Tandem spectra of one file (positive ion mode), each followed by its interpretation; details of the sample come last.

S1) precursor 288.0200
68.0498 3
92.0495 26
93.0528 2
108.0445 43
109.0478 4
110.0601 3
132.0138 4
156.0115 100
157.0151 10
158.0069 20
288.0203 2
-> [M+H]+ of C10H10ClN3O3S; best candidate, uncertain: Cc1onc(NS(=O)(=O)c2ccc(N)cc2)c1Cl. Observed at 2.1 min.
Candidates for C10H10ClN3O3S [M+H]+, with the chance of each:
  Cc1onc(NS(=O)(=O)c2ccc(N)cc2)c1Cl: 67%
  not listed: 33%
Fragment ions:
  288.0203: C10H11ClN3O3S+ (precursor)
  156.0115: C6H6NO2S+ (loss of C4H5ClN2O)
  108.0445: C6H6NO+ (loss of C4H5ClN2O2S)
  92.0495: C6H6N+ (loss of C4H5ClN2O3S)

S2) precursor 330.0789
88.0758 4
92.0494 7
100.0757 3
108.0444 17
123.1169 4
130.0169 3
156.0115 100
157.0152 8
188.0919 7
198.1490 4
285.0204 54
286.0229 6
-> Neutral losses: C2H7N to 285.0204. Tentative formulas, best first: C17H16NO4S+, score 0.69. The first would be C17H15NO4S as [M+H]+. If C17H16NO4S+: assigned ions: 285.0204 C15H9O4S+, 156.0115 C6H6NO2S+, 108.0444 C6H6NO+, 92.0494 C6H6N+. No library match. Observed at 2.1 min.

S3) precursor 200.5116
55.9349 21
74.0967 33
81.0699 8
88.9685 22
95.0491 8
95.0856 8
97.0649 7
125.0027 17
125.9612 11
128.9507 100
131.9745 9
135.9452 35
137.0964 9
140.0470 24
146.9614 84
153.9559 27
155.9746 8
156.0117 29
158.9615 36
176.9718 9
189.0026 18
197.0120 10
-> Reads as inorganic or metal-containing ion. Observed at 2.1 min.

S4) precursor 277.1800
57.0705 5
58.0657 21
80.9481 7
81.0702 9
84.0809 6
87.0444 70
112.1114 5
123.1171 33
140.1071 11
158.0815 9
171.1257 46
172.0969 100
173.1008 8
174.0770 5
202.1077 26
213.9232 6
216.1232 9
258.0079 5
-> Best ion formula, uncertain: C17H25O3+. Much of the strong signal is not assigned to this ion. Observed at 2.1 min.

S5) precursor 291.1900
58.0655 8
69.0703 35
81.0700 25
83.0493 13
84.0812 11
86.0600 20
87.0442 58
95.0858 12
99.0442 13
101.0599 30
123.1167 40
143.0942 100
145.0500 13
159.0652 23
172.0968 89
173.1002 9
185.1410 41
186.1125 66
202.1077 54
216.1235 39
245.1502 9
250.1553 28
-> Low-mass fragments fit 123.1167 C9H15+, 95.0858 C7H11+, 87.0442 C4H7O2+, 86.0600 C4H8NO+, 84.0812 C5H10N+, 81.0700 C6H9+, 69.0703 C5H9+, 58.0655 C3H8N+. Tentative formulas, best first: C13H27N2O5+, score 0.10. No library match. Observed at 2.1 min.

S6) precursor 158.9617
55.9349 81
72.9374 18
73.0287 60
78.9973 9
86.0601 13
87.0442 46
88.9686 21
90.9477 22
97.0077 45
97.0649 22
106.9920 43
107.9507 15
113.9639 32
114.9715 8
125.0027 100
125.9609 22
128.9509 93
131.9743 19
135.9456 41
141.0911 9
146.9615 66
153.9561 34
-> Reads as inorganic or metal-containing ion. Observed at 2.1 min.

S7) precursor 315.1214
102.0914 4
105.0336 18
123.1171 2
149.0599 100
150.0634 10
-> [M+H]+ of C18H18O5, probably Diethylene glycol dibenzoate, O=C(OCCOCCOC(=O)c1ccccc1)c1ccccc1. Observed at 2.1 min.
Candidates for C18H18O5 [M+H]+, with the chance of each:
  Diethylene glycol dibenzoate, O=C(OCCOCCOC(=O)c1ccccc1)c1ccccc1: 84%
  not listed: 16%
Fragment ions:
  149.0599: C9H9O2+ (loss of C9H10O3)
  105.0336: C7H5O+ benzoyl

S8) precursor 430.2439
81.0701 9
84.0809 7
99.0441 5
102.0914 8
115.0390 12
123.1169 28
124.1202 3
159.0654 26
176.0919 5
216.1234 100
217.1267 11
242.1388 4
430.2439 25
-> [M+H]+ of C21H35NO8, probably COC(=O)CCC(=O)OCCN1C(C)(C)CC(OC(=O)CCC(=O)OC)CC1(C)C. Observed at 2.2 min.
Candidates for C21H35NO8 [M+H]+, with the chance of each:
  COC(=O)CCC(=O)OCCN1C(C)(C)CC(OC(=O)CCC(=O)OC)CC1(C)C: 78%
  not listed: 22%
Fragment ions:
  430.2439: C21H36NO8+ (precursor)
  242.1388: C12H20NO4+ (loss of C9H16O4)
  216.1234: C10H18NO4+
  176.0919: C7H14NO4+
  159.0654: C7H11O4+
  123.1169: C9H15+
  115.0390: C5H7O3+
  102.0914: C5H12NO+
  99.0441: C5H7O2+
  84.0809: C5H10N+ tetrahydropyridinium (piperidine type)
  81.0701: C6H9+

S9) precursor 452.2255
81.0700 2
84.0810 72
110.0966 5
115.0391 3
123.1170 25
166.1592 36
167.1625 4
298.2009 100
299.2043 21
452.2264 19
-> [M+Na]+ of C21H35NO8; best candidate, uncertain: COC(=O)CCC(=O)OCCN1C(C)(C)CC(OC(=O)CCC(=O)OC)CC1(C)C. Observed at 2.2 min.
Candidates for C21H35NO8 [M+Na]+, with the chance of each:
  COC(=O)CCC(=O)OCCN1C(C)(C)CC(OC(=O)CCC(=O)OC)CC1(C)C: 52%
  not listed: 48%
Fragment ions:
  452.2264: C21H35NNaO8+ (precursor)
  166.1592: C11H20N+
  123.1170: C9H15+
  110.0966: C7H12N+
  84.0810: C5H10N+

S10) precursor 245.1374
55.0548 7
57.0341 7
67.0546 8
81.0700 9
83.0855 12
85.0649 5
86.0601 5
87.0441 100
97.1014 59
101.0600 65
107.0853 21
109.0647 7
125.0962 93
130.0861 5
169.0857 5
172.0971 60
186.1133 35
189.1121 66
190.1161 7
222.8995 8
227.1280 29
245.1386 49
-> Best ion formula, uncertain: C12H21O5+. Another ion of the same compound would help confirm this. Observed at 2.2 min.
Fragment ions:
  245.1386: C12H21O5+ (precursor)
  227.1280: C12H19O4+ (loss of H2O)
  189.1121: C9H17O4+ (loss of C3H4O)
  169.0857: C9H13O3+ (loss of C3H8O2)
  125.0962: C8H13O+ (loss of C4H8O4)
  109.0647: C7H9O+ (loss of C5H12O4)
  107.0853: C8H11+ (loss of C4H10O5)
  101.0600: C5H9O2+ (loss of C7H12O3)
  97.1014: C7H13+ (loss of C5H8O5)
  87.0441: C4H7O2+ (loss of C8H14O3)
  85.0649: C5H9O+ (loss of C7H12O4)
  83.0855: C6H11+ (loss of C6H10O5)
  81.0700: C6H9+ (loss of C6H12O5)
  67.0546: C5H7+ (loss of C7H14O5)
  57.0341: C3H5O+ (loss of C9H16O4)
  55.0548: C4H7+ (loss of C8H14O5)

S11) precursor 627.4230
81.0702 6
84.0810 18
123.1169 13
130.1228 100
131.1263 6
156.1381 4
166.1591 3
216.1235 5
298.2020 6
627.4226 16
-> Best ion formula, uncertain: C33H59N2O9+. Observed at 2.2 min.
Fragment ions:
  627.4226: C33H59N2O9+ (precursor)
  298.2020: C16H28NO4+
  216.1235: C10H18NO4+
  156.1381: C9H18NO+
  130.1228: C7H16NO+
  123.1169: C9H15+
  84.0810: C5H10N+
  81.0702: C6H9+

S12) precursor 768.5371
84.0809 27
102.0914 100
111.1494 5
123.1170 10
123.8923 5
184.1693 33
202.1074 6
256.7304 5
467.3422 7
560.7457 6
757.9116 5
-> Low-mass fragments fit 123.1170 C9H15+, 84.0809 C5H10N+. Often a marker: 84.0809 (lysine or pipecolate immonium); isomers are possible. No formula scored well. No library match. Observed at 2.2 min.

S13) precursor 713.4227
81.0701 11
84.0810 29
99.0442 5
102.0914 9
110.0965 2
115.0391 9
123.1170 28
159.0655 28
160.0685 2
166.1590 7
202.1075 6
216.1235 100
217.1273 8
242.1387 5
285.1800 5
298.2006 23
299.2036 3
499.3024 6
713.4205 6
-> Best ion formula, uncertain: C36H61N2O12+. Observed at 2.2 min.
Fragment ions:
  713.4205: C36H61N2O12+ (precursor)
  499.3024: C25H43N2O8+
  298.2006: C16H28NO4+
  285.1800: C14H25N2O4+
  242.1387: C12H20NO4+
  216.1235: C10H18NO4+
  202.1075: C9H16NO4+
  166.1590: C11H20N+
  159.0655: C7H11O4+
  123.1170: C9H15+
  115.0391: C5H7O3+
  102.0914: C5H12NO+
  99.0442: C5H7O2+
  84.0810: C5H10N+
  81.0701: C6H9+

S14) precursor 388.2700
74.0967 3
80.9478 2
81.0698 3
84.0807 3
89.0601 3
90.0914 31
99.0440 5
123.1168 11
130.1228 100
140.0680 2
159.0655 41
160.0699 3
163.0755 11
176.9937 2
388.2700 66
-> Tentative formulas, best first: C20H38NO6+, score 0.65. If C20H38NO6+: peaks explained: 163.0755 C10H11O2+, 159.0655 C7H11O4+, 130.1228 C7H16NO+, 123.1168 C9H15+, 99.0440 C5H7O2+, 90.0914 C4H12NO+. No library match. Observed at 2.2 min.

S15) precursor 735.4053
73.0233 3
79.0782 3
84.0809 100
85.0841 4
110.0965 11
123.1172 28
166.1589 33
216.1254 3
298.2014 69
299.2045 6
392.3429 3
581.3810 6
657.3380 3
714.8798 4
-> Low-mass fragments fit 166.1589 C11H20N+, 123.1172 C9H15+, 110.0965 C7H12N+, 84.0809 C5H10N+. Often a marker: 84.0809 (lysine or pipecolate immonium); isomers are possible. No formula scored well. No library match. Observed at 2.2 min.

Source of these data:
Acquired on: Q Exactive
Study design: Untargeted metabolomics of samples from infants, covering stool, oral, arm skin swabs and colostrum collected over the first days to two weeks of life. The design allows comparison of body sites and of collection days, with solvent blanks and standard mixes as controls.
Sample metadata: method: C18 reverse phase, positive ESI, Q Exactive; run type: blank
Keywords: SEED, untargeted metabolomics, fecal
